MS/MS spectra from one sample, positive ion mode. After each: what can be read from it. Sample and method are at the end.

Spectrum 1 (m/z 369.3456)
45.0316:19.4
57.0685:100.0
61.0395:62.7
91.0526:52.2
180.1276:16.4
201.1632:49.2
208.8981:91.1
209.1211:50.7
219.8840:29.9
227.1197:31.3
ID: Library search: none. No formula scored well. By mass alone: 57.0685 C4H9+, 45.0316 C2H5O+. The spectrum may be mixed. Eluted at 28.3 min. Collision energy 20.

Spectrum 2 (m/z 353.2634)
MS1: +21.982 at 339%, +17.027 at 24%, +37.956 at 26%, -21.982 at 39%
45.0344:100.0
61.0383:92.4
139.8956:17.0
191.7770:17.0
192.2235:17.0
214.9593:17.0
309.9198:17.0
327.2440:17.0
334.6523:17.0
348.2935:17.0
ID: Ion formula probably C19H38NaO4+. This ion alone may not settle the call. Some main peaks are unassigned, so the spectrum may be mixed. Eluted at 28.2 min. Collision energy 20.

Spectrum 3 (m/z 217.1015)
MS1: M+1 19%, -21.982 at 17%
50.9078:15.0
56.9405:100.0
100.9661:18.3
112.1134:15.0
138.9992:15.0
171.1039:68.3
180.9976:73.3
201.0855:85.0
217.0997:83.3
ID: Reads as inorganic or metal-containing ion. This scan alone may not settle the call. Eluted at 28.3 min. Collision energy 20.

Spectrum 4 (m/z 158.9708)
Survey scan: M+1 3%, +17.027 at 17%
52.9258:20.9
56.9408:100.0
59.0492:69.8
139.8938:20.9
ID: Reads as inorganic or metal-containing ion. Eluted at 28.3 min. Collision energy 20.

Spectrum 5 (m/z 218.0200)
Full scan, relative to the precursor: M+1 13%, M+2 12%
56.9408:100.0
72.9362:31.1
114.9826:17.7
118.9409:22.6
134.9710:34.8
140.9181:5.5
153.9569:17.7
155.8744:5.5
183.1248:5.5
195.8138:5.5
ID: Reads as inorganic or metal-containing ion. Eluted at 28.2 min. Collision energy 20.

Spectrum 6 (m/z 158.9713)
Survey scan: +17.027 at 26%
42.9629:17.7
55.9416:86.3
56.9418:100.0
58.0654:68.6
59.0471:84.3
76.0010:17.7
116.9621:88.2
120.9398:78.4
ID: Reads as inorganic or metal-containing ion. Eluted at 28.2 min. Collision energy 20.

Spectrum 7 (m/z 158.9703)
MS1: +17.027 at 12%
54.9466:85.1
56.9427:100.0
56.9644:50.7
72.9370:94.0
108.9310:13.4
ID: Reads as inorganic or metal-containing ion. Eluted at 28.3 min. Collision energy 20.

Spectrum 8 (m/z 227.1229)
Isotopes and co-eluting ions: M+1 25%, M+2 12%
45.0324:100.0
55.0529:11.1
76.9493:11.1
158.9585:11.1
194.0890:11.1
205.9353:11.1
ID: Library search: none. No formula scored well. By mass alone: 55.0529 C4H7+, 45.0324 C2H5O+. Eluted at 28.3 min. Collision energy 20.

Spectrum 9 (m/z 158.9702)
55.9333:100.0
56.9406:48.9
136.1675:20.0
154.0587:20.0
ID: Reads as inorganic or metal-containing ion. Eluted at 28.3 min. Collision energy 20.

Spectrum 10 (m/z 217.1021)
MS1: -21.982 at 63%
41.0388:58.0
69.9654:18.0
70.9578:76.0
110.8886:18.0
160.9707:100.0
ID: Reads as inorganic or metal-containing ion. This scan alone may not settle the call. Eluted at 28.3 min. Collision energy 20.

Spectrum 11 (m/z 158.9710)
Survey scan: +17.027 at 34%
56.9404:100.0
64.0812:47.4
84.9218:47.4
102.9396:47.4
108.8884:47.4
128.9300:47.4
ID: Reads as inorganic or metal-containing ion. Eluted at 28.2 min. Collision energy 20.

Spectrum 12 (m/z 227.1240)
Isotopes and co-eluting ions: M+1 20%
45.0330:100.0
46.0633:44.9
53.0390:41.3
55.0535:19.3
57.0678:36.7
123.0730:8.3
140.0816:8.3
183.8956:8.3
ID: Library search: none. No formula scored well. By mass alone: 57.0678 C4H9+, 55.0535 C4H7+, 53.0390 C4H5+, 46.0633 C2H8N+, 45.0330 C2H5O+. Eluted at 28.3 min. Collision energy 20.

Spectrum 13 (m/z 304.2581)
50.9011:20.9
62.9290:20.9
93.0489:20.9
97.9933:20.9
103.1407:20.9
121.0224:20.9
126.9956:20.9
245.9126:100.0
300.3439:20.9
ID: Ion formula probably C18H35NNaO+. This ion alone may not settle the call. Some main peaks are unassigned, so the spectrum may be mixed. The spectrum may be mixed. Eluted at 28.2 min. Collision energy 20.

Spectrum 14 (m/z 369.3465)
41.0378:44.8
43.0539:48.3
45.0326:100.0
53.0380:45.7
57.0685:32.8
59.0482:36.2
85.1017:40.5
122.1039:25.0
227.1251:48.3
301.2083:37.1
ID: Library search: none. No formula scored well. By mass alone: 85.1017 C6H13+, 59.0482 C3H7O+, 57.0685 C4H9+, 45.0326 C2H5O+, 43.0539 C3H7+, 41.0378 C3H5+. Eluted at 28.3 min. Collision energy 20.

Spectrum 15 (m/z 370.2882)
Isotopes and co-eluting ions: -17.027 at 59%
45.0327:94.4 = C2H5O+
57.0694:100.0 = C4H9+
61.0380:38.9
72.0886:34.4
88.8952:10.0
91.0553:60.0 = C7H7+
95.0841:56.7 = C7H11+
121.0638:58.9 = C8H9O+
232.9780:46.7
257.2179:67.8
ID: Ion formula probably C21H40NO4+. This scan alone may not settle the call. Eluted at 28.2 min. Collision energy 20.

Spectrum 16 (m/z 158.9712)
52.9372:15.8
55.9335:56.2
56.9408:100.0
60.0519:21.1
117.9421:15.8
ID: Reads as inorganic or metal-containing ion. Eluted at 28.2 min. Collision energy 20.

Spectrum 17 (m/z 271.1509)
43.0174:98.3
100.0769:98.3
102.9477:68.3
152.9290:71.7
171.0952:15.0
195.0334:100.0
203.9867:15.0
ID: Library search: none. No formula scored well. By mass alone: 100.0769 C5H10NO+, 43.0174 C2H3O+. The spectrum may be mixed. Eluted at 28.2 min. Collision energy 20.

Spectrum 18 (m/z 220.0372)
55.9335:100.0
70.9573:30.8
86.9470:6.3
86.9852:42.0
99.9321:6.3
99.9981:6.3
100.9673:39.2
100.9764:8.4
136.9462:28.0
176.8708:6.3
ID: Reads as inorganic or metal-containing ion. Eluted at 28.2 min. Collision energy 20.

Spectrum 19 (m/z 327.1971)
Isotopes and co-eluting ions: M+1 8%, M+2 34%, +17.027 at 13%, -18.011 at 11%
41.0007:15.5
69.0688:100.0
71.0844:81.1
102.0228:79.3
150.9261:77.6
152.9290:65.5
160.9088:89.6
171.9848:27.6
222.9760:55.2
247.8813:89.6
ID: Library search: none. No formula scored well. By mass alone: 71.0844 C5H11+, 69.0688 C5H9+, 41.0007 C2HO+. Eluted at 28.3 min. Collision energy 20.

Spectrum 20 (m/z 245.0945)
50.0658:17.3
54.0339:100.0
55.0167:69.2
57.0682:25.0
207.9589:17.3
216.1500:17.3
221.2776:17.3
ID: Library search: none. Ranked ion formulas (unconfirmed): C10H17N2O3S+, score 0.28. By mass alone: 57.0682 C4H9+, 55.0167 C3H3O+, 54.0339 C3H4N+. Eluted at 28.3 min. Collision energy 20.

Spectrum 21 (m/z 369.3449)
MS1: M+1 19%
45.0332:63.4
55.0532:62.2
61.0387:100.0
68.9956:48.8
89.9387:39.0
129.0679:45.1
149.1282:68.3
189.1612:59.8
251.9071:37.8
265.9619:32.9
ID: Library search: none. Ranked ion formulas (unconfirmed): C22H45N2O2+, score 0.63. Top candidate: [M+H]+ of C22H44N2O2. Under C22H45N2O2+: fragment formulas: 189.1612 C14H21+, 149.1282 C6H17N2O2+, 129.0679 C10H9+, 68.9956 C3HO2+, 55.0532 C4H7+, 45.0332 C2H5O+. Eluted at 28.2 min. Collision energy 20.

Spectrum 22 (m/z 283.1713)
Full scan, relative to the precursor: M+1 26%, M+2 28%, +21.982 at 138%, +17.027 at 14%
45.0324:100.0 = C2H5O+
55.0529:29.4 = C4H7+
67.0537:14.9 = C5H7+
69.0700:12.3 = C5H9+
73.0637:14.5 = C4H9O+
79.0536:18.2 = C6H7+
89.0567:16.0
101.9455:16.4
188.9754:11.9
246.2281:17.5
ID: Ion C12H27O7+, likely [M+H]+ of C12H26O7; structure open. This scan alone may not settle the call. Eluted at 28.2 min. Collision energy 20.
Structure candidates for C12H26O7 [M+H]+, most likely first: Hexaethylene glycol, OCCOCCOCCOCCOCCOCCO 18%; OCCOCC(CCO)(COCCO)COCCO 8%; none of these 74%

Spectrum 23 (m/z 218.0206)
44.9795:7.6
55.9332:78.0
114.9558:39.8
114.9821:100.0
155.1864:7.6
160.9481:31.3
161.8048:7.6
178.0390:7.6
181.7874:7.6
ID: Reads as inorganic or metal-containing ion. Eluted at 28.3 min. Collision energy 20.

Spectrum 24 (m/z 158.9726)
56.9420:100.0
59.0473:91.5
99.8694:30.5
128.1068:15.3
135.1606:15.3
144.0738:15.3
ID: Reads as inorganic or metal-containing ion. This scan alone may not settle the call. Eluted at 28.2 min. Collision energy 20.

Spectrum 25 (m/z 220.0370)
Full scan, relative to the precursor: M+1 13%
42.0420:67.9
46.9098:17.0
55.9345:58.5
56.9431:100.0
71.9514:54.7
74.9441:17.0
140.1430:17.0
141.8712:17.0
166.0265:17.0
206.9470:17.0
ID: Reads as inorganic or metal-containing ion. Eluted at 28.2 min. Collision energy 20.

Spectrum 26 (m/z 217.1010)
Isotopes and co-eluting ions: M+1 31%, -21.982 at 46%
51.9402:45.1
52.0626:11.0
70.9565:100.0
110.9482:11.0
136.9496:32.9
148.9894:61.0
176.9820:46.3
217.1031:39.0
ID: Reads as inorganic or metal-containing ion. This scan alone may not settle the call. Eluted at 28.3 min. Collision energy 20.

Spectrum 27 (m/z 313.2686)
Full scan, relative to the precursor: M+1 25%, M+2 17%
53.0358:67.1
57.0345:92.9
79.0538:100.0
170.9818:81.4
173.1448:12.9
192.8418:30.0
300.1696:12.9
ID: Ion formula probably C19H37O3+. This scan alone may not settle the call. Some main peaks are unassigned, so the spectrum may be mixed. Eluted at 28.3 min. Collision energy 20.

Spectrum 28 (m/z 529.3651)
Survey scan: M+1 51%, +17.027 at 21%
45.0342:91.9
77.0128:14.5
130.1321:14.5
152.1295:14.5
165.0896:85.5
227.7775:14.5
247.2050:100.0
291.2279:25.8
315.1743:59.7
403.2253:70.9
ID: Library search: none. Ranked ion formulas (unconfirmed): C36H49O3+, score 0.36. By mass alone: 130.1321 C6H16N3+, 45.0342 C2H5O+. Eluted at 28.2 min. Collision energy 20.

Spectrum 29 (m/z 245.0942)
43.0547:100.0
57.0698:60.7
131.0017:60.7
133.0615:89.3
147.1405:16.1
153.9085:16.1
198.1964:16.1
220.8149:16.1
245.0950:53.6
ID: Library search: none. Ranked ion formulas (unconfirmed): C10H17N2O3S+, score 0.61. Top candidate: [M+H]+ of C10H16N2O3S. Under C10H17N2O3S+: main product ions: 133.0615 C4H9N2O3+, 57.0698 C4H9+, 43.0547 C3H7+. The spectrum may be mixed. Eluted at 28.3 min. Collision energy 20.

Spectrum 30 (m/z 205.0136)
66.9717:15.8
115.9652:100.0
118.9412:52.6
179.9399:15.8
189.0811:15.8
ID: Reads as inorganic or metal-containing ion. Eluted at 28.3 min. Collision energy 20.

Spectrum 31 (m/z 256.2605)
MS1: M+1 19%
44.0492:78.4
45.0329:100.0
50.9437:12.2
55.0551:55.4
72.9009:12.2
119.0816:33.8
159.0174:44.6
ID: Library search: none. Ranked ion formulas (unconfirmed): C16H34NO+, score 0.58. Top candidate: [M+H]+ of C16H33NO. Under C16H34NO+: fragments: 55.0551 C4H7+, 45.0329 C2H5O+, 44.0492 C2H6N+. Eluted at 28.3 min. Collision energy 20.

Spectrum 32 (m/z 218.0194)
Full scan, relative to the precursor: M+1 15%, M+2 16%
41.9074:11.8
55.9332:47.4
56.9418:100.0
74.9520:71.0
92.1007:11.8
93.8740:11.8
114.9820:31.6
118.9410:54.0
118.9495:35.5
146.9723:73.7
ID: Reads as inorganic or metal-containing ion. Eluted at 28.3 min. Collision energy 20.

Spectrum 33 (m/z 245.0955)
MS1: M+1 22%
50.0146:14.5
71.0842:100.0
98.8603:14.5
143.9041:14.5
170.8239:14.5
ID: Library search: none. Ranked ion formulas (unconfirmed): C18H13O+, score 0.53. By mass alone: 71.0842 C5H11+. Eluted at 28.3 min. Collision energy 20.

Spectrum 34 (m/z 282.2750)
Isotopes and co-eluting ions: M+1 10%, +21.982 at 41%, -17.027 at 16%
41.0384:100.0 = C3H5+
45.0330:90.1 = C2H5O+
55.0539:63.7 = C4H7+
57.0690:48.3 = C4H9+
59.0482:54.9 = C3H7O+
89.0593:60.4
111.1158:31.9 = C8H15+
152.0737:45.0
174.9842:35.2
179.0664:45.0
ID: Ion formula probably C18H36NO+. This scan alone may not settle the call. Eluted at 28.2 min. Collision energy 20.

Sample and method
Source: Homo sapiens
Instrument: Bruker TIMS tof MS
Study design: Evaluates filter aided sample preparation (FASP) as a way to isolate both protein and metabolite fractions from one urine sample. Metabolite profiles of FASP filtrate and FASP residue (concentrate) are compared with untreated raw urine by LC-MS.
Material: urine
Extract: FASP filtrate
Sample: chromatography: Reversed phase; Bruker Intensity Solo 1.8 C18-2 (2.1 × 100 mm 1.8 μm 90 Å); sample source: Urine
Project: Evaluation of FASP protocol for a mass spectrometry based multiomics analysis of urine sample
